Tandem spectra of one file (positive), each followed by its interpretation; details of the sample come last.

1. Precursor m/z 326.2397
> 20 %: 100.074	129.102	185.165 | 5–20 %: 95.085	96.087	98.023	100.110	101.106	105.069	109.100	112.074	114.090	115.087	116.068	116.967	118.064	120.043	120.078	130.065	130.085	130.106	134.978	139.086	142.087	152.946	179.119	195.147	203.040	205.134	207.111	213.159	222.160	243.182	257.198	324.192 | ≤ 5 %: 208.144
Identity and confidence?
Small ions: 116.068 C5H10NO2+, 115.087 C5H11N2O+, 101.106 C5H13N2+, 100.110 C6H14N+. RT 390 s.

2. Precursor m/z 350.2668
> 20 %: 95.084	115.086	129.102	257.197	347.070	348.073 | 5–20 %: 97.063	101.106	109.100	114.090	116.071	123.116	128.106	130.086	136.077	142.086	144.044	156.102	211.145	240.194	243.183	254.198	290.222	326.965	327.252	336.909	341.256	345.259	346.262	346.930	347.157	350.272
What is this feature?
Composition C21H36NO3+; not identified further. Much of the strong signal is not assigned to this ion. RT 383 s.

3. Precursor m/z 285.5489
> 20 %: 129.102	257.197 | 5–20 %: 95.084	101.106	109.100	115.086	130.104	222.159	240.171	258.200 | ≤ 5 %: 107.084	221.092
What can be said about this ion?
Unknown. RT 377 s.

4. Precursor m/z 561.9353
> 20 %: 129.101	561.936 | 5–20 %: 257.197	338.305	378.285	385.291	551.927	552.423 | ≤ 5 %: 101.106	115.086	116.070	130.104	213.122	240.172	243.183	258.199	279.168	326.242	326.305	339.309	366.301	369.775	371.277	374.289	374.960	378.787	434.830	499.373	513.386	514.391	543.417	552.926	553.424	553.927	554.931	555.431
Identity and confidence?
Small ions: 116.070 C5H10NO2+, 115.086 C5H11N2O+, 101.106 C5H13N2+. RT 378 s.

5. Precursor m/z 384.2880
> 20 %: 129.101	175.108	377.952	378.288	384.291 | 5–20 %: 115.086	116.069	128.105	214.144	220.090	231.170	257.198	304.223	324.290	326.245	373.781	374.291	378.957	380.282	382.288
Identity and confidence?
Small ions: 116.069 C5H10NO2+, 115.086 C5H11N2O+. RT 387 s.

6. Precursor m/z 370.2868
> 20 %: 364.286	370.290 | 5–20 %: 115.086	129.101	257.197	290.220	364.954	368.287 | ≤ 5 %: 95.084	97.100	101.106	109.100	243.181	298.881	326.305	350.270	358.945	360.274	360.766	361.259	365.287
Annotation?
Small ions: 115.086 C5H11N2O+, 101.106 C5H13N2+, 97.100 C7H13+. RT 379 s.

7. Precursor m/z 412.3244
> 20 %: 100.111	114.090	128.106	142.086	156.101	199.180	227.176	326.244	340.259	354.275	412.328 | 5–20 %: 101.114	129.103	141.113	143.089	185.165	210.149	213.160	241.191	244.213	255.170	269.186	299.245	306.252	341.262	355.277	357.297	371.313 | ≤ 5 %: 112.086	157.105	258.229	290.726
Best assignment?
Small ions: 100.111 C6H14N+. RT 384 s.

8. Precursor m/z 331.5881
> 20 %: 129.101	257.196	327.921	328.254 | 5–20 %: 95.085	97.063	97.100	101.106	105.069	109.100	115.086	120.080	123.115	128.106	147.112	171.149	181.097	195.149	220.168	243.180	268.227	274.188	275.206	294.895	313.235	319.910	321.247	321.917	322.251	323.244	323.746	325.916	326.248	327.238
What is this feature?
Small ions: 115.086 C5H11N2O+, 101.106 C5H13N2+, 97.100 C7H13+. RT 387 s.

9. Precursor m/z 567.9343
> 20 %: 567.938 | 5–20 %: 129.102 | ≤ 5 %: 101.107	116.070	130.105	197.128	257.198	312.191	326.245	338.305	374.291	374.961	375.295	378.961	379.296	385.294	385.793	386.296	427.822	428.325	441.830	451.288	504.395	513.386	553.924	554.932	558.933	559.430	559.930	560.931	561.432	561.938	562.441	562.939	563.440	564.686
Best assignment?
Small ions: 116.070 C5H10NO2+, 101.107 C5H13N2+. RT 375 s.

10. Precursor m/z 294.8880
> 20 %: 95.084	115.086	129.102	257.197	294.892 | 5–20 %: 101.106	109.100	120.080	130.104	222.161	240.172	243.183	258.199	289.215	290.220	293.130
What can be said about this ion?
Not annotated. RT 376 s.

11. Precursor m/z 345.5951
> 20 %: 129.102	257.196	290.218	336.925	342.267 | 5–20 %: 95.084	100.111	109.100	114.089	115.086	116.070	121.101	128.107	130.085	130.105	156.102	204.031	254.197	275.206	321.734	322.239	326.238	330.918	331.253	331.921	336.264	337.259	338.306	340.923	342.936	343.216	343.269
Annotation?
Small ions: 121.101 C9H13+, 116.070 C5H10NO2+, 115.086 C5H11N2O+, 100.111 C6H14N+. RT 380 s.

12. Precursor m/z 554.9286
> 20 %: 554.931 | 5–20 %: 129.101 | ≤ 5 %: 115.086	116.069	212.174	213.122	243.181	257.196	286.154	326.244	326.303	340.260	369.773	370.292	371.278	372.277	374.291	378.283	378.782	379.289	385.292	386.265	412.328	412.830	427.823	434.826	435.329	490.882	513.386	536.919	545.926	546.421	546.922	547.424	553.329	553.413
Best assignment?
Small ions: 116.069 C5H10NO2+, 115.086 C5H11N2O+. RT 383 s.

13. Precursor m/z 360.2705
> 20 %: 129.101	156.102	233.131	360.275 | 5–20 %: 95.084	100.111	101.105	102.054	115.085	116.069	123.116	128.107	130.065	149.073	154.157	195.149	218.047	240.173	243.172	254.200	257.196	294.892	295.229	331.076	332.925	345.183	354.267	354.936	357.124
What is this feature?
Small ions: 154.157 C10H20N+, 116.069 C5H10NO2+, 115.085 C5H11N2O+, 102.054 C4H8NO2+, 101.105 C5H13N2+, 100.111 C6H14N+. RT 375 s.

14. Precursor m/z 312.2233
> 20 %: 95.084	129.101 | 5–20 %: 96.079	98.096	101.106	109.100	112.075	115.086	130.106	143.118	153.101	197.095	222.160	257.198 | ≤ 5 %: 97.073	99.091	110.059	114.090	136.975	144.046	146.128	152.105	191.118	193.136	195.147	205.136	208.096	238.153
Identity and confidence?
Small ions: 115.086 C5H11N2O+, 101.106 C5H13N2+, 98.096 C6H12N+. RT 389 s.

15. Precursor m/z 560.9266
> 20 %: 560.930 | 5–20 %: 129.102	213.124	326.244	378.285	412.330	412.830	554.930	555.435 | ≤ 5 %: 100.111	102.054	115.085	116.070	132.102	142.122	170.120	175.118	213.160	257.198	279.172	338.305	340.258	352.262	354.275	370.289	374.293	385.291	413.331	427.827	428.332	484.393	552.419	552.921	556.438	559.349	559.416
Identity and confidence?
Small ions: 116.070 C5H10NO2+, 115.085 C5H11N2O+, 102.054 C4H8NO2+, 100.111 C6H14N+. RT 382 s.

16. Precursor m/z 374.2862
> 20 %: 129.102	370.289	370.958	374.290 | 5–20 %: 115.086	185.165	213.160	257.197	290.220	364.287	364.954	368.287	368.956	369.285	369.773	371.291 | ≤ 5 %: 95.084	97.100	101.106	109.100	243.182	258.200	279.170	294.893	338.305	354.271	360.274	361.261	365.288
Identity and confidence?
Small ions: 115.086 C5H11N2O+, 101.106 C5H13N2+, 97.100 C7H13+. RT 379 s.

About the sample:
Source: Photorhabdus or Xenorhabdus
Mass spectrometer: impact
Preparation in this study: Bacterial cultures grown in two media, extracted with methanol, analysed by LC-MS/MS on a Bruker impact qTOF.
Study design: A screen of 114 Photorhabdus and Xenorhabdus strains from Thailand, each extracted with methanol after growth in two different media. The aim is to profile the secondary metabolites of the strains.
Material: bacterial culture extract
Method: Bruker impact qTOF LC-MS/MS
Extract: methanol
Project: PhotoXeno Thai screen
